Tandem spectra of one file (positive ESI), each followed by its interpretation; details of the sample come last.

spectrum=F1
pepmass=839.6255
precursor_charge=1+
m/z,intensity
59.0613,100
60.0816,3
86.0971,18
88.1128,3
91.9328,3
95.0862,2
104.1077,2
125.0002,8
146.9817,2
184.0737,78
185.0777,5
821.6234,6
Ion formula probably C47H88N2O8P+. Retention 957 s.

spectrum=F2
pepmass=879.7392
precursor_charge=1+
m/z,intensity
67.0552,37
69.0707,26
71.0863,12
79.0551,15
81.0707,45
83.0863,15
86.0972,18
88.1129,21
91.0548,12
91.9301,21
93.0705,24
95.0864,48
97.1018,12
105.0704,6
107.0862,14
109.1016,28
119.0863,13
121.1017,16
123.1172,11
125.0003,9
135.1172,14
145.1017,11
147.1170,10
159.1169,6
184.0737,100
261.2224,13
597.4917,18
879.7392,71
By mass alone: 109.1016 C8H13+, 95.0864 C7H11+, 93.0705 C7H9+, 88.1129 C5H14N+, 86.0972 C5H12N+, 81.0707 C6H9+, 69.0707 C5H9+, 67.0552 C5H7+. Formula: undetermined. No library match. Retention 958 s.

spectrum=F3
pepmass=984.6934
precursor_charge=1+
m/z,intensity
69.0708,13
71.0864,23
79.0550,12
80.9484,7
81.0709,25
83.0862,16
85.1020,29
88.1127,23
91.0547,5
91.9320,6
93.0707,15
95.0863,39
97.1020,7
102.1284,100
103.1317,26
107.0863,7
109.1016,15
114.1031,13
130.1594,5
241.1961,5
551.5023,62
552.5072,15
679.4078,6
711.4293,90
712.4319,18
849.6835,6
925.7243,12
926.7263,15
By mass alone: 102.1284 C6H16N+, 95.0863 C7H11+, 93.0707 C7H9+, 88.1127 C5H14N+, 85.1020 C6H13+, 83.0862 C6H11+, 81.0709 C6H9+, 71.0864 C5H11+. Formula: undetermined. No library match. Retention 958 s.

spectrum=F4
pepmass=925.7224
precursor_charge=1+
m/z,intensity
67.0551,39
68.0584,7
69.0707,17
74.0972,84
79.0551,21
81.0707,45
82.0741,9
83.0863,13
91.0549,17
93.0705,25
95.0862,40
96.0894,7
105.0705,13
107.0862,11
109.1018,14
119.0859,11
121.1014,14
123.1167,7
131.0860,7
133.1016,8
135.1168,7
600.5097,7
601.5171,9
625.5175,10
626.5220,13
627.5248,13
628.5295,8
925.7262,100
Ion formula C59H98NaO6+; adduct and structure open. Likely class: Glycerolipids. A better scan would help confirm this. Retention 960 s.

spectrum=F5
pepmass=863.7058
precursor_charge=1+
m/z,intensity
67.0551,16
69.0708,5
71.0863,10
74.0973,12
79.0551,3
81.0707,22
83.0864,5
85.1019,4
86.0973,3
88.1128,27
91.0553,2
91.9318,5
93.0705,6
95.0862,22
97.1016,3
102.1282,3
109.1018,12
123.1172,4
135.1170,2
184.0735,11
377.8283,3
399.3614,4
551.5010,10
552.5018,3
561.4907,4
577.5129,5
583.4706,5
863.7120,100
By mass alone: 109.1018 C8H13+, 95.0862 C7H11+, 93.0705 C7H9+, 88.1128 C5H14N+, 81.0707 C6H9+, 74.0973 C4H12N+, 71.0863 C5H11+, 67.0551 C5H7+. Formula: undetermined. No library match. Retention 961 s.

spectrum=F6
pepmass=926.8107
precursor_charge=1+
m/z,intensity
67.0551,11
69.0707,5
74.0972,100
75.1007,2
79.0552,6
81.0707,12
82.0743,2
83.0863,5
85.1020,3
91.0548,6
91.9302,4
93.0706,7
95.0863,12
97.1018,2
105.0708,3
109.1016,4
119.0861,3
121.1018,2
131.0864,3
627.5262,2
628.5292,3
Ion formula probably C59H108NO6+. A better scan would help confirm this. Retention 962 s.

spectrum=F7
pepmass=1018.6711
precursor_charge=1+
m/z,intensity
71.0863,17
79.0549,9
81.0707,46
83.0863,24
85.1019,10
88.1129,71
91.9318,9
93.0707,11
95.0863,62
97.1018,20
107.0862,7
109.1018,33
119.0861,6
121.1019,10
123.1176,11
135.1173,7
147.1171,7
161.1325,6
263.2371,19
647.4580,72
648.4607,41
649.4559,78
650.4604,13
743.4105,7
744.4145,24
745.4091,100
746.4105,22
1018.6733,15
By mass alone: 109.1018 C8H13+, 97.1018 C7H13+, 95.0863 C7H11+, 93.0707 C7H9+, 88.1129 C5H14N+, 83.0863 C6H11+, 81.0707 C6H9+, 71.0863 C5H11+. Formula: undetermined. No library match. Retention 962 s.

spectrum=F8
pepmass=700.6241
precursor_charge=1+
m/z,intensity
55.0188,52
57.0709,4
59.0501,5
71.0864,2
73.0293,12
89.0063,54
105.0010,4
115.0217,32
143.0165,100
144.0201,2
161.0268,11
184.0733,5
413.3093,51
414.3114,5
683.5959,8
Ion formula probably C42H86NO4S+. Retention 962 s.
Chance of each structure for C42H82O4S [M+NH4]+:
  CC(C)CCCCCCCCCCCCCCCOC(=O)CCSCCC(=O)OCCCCCCCCCCCCCCCC(C)C 0.20
  octadecyl 3-(3-octadecoxy-3-oxopropyl)sulfanylpropanoate, CCCCCCCCCCCCCCCCCCOC(=O)CCSCCC(=O)OCCCCCCCCCCCCCCCCCC 0.11
  CCCCCCCCC(CCCCCCCC)COC(=O)CCSCCC(=O)OCC(CCCCCCCC)CCCCCCCC 0.07
  other 0.62

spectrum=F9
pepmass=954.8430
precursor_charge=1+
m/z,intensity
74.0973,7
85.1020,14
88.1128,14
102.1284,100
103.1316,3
Ion formula probably C61H112NO6+. Retention 963 s.

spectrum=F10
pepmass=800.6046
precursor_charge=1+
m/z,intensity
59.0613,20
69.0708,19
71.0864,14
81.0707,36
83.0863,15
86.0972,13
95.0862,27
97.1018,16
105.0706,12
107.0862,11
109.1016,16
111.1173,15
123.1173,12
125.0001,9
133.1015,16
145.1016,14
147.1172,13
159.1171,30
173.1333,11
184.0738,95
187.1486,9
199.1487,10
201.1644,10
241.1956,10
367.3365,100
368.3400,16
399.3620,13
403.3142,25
By mass alone: 159.1171 C12H15+, 133.1015 C10H13+, 109.1016 C8H13+, 97.1018 C7H13+, 95.0862 C7H11+, 81.0707 C6H9+, 69.0708 C5H9+, 59.0613 C2H7N2+. Formula: undetermined. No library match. Retention 963 s.

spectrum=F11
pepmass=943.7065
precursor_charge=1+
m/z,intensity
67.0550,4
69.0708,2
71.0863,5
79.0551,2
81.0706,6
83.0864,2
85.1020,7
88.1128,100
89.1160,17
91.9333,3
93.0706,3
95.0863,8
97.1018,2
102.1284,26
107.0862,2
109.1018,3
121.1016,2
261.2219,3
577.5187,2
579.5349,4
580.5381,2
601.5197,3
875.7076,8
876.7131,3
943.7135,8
By mass alone: 102.1284 C6H16N+, 95.0863 C7H11+, 88.1128 C5H14N+, 85.1020 C6H13+, 81.0706 C6H9+, 71.0863 C5H11+. Formula: undetermined. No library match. Retention 963 s.

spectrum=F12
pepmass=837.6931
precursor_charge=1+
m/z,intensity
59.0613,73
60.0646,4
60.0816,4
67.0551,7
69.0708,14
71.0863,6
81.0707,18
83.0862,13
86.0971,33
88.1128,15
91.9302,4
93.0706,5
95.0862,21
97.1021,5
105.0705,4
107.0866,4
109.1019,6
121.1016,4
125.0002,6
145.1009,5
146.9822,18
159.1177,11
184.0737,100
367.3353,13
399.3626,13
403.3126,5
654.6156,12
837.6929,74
By mass alone: 159.1177 C12H15+, 95.0862 C7H11+, 88.1128 C5H14N+, 86.0971 C5H12N+, 83.0862 C6H11+, 81.0707 C6H9+, 69.0708 C5H9+, 59.0613 C2H7N2+. Formula: undetermined. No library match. Retention 964 s.

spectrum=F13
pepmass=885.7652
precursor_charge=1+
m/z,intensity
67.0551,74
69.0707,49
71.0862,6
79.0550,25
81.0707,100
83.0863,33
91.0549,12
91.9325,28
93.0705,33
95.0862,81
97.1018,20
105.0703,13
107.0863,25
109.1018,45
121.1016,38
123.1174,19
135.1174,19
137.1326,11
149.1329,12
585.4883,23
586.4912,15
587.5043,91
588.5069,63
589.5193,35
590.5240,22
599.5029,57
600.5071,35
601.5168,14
Ion formula probably C55H101N2O6+. This ion alone may not settle the call. Retention 964 s.

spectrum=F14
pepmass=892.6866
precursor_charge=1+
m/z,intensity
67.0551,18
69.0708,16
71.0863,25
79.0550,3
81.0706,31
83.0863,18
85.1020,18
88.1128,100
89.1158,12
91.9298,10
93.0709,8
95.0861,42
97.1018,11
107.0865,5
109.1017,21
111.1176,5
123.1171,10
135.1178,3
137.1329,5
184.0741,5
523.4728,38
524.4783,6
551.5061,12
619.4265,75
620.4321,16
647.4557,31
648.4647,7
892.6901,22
Ion formula probably C52H95NO8P+. The call may need more than this one scan. Retention 964 s.

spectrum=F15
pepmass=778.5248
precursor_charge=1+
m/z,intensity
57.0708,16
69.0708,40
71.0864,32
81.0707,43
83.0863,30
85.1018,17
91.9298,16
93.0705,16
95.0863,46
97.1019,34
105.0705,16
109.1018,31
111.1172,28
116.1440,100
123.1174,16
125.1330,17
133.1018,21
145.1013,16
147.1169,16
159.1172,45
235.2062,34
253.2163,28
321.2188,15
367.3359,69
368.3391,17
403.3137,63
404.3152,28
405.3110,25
By mass alone: 159.1172 C12H15+, 116.1440 C7H18N+, 109.1018 C8H13+, 97.1019 C7H13+, 95.0863 C7H11+, 81.0707 C6H9+, 71.0864 C5H11+, 69.0708 C5H9+. Formula: undetermined. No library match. Retention 965 s.

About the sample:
Organism or sample type: Homo sapiens
Acquired on: Q-Exactive
Study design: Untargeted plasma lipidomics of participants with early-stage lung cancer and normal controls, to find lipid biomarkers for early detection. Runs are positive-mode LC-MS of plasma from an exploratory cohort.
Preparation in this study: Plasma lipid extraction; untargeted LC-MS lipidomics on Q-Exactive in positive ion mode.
Material: plasma
Clinical group: early-stage lung cancer
Method: positive mode LC-MS, Q-Exactive
Project: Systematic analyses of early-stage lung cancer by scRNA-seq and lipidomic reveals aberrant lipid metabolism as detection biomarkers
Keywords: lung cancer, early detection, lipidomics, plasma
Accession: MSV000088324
